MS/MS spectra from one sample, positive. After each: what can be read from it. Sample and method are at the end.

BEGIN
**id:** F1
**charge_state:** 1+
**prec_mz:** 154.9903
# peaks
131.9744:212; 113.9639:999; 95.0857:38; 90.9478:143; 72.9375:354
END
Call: Likely inorganic or metal-containing ion. tR 3.2 min.

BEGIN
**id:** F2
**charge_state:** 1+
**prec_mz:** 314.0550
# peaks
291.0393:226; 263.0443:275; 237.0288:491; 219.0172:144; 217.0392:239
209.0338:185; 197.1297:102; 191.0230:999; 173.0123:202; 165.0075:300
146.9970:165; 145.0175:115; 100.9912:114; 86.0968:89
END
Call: Likely metal adduct ion. tR 3.2 min.

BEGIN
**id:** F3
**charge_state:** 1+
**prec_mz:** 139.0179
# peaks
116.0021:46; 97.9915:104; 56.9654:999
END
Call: Likely inorganic or metal-containing ion. tR 3.2 min.

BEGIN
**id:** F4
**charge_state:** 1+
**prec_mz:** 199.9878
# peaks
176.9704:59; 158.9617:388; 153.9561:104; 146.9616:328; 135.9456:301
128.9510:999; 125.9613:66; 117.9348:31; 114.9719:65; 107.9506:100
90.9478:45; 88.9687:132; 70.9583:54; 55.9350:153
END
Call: Likely inorganic or metal-containing ion. tR 3.5 min.

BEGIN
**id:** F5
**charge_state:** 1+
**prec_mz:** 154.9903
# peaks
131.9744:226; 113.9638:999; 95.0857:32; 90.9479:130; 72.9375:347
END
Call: Likely inorganic or metal-containing ion. tR 3.5 min.

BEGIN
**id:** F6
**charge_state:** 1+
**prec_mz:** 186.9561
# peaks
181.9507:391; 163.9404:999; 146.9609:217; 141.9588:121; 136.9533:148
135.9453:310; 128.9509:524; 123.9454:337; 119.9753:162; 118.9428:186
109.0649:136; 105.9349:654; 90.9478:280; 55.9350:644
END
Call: Likely inorganic or metal-containing ion. tR 3.5 min.

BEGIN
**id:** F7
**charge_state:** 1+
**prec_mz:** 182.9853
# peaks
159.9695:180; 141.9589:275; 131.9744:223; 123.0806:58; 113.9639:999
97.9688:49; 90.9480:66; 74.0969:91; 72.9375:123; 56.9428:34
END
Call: Likely inorganic or metal-containing ion. tR 3.6 min.

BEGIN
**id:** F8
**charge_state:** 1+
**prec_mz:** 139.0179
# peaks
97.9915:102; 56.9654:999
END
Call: Likely calcium adduct ion: CaC4H7N2O+. A better scan would help confirm this. tR 3.6 min.

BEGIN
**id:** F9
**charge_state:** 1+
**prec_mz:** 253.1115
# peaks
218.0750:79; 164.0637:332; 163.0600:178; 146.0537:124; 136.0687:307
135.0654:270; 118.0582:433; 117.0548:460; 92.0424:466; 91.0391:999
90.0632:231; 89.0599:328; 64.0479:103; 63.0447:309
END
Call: [M+NH4]+ of C9H14O7; best candidate, uncertain: 2-[2-(2-hydroxypropanoyloxy)propanoyloxy]propanoic acid, CC(O)C(=O)OC(C)C(=O)OC(C)C(=O)O. The selected precursor is its M+1 isotope peak. tR 3.6 min.

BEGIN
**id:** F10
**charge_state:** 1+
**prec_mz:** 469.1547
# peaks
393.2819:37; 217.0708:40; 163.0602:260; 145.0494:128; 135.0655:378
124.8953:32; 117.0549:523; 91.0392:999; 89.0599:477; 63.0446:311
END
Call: C18H29O14+; most likely C18H28O14 as [M+H]+. No structure assigned. tR 3.7 min.
Peak formulas, by exact mass: 63.0446 C2H7O2+ | 89.0599 C4H9O2+ | 91.0392 C3H7O3+ | 117.0549 C5H9O3+ | 135.0655 C5H11O4+ | 145.0494 C6H9O4+ | 163.0602 C6H11O5+ | 217.0708 C9H13O6+
Possible structures (probability): CC(O)C(=O)OC(C)C(=O)OC(C)C(=O)OC(C)C(=O)OC(C)C(=O)OC(C)C(O)(O)O as [M+H]+ (in silico) 0.17 | 2-[2-(2-hydroxypropanoyloxy)propanoyloxy]propanoic acid, CC(O)C(=O)OC(C)C(=O)OC(C)C(=O)O as [2M+H]+ 0.07 | something else 0.76

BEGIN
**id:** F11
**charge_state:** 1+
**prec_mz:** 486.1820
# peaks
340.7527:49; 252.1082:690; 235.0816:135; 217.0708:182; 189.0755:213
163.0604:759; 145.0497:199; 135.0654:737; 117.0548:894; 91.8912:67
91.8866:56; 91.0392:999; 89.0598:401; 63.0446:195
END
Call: Tentative composition C18H32NO14+. tR 3.7 min.
Peak formulas, by exact mass: 63.0446 C2H7O2+ | 89.0598 C4H9O2+ | 91.0392 C3H7O3+ | 117.0548 C5H9O3+ | 135.0654 C5H11O4+ | 145.0497 C6H9O4+ | 163.0604 C6H11O5+ | 189.0755 C8H13O5+ | 217.0708 C9H13O6+ | 235.0816 C9H15O7+ | 252.1082 C9H18NO7+

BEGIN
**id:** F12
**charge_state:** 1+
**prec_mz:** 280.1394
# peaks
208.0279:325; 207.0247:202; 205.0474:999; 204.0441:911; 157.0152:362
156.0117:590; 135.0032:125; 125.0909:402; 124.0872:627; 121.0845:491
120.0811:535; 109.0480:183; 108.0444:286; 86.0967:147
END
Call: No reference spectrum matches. Formula: undetermined. Low-mass fragments fit 124.0872 C6H10N3+, 86.0967 C5H12N+. tR 3.8 min.

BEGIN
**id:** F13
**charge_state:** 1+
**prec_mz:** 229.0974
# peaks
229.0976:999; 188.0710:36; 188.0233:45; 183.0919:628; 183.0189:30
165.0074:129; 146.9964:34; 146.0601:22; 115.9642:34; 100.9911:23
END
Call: C13H13N2O2+; most likely C13H12N2O2 as [M+H]+. No structure assigned. A better scan would help confirm this. tR 3.8 min.
Peak formulas, by exact mass: 183.0919 C12H11N2+ (loss of CH2O2) | 188.0710 C11H10NO2+ (loss of C2H3N) | 229.0976 C13H13N2O2+ (precursor)

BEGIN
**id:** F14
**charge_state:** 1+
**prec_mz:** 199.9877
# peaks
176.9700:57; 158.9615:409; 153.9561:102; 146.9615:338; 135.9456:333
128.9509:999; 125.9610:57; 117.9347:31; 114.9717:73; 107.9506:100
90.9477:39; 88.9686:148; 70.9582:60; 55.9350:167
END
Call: Likely inorganic or metal-containing ion. tR 3.9 min.

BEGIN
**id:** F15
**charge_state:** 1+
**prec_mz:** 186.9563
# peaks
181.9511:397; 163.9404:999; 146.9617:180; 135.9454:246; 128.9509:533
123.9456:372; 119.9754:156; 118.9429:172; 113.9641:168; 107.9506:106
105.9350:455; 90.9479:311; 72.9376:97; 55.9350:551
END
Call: Likely inorganic or metal-containing ion. tR 3.9 min.

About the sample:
MS platform: Q Exactive
Study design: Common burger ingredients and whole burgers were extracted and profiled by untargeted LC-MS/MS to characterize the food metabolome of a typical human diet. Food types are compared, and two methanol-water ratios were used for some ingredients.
Run details: extract: methanol-water 1:1; method: reverse phase C18, positive ESI, Q Exactive; material: Pickles
Dataset: Burger ingredients common human diet
Keywords: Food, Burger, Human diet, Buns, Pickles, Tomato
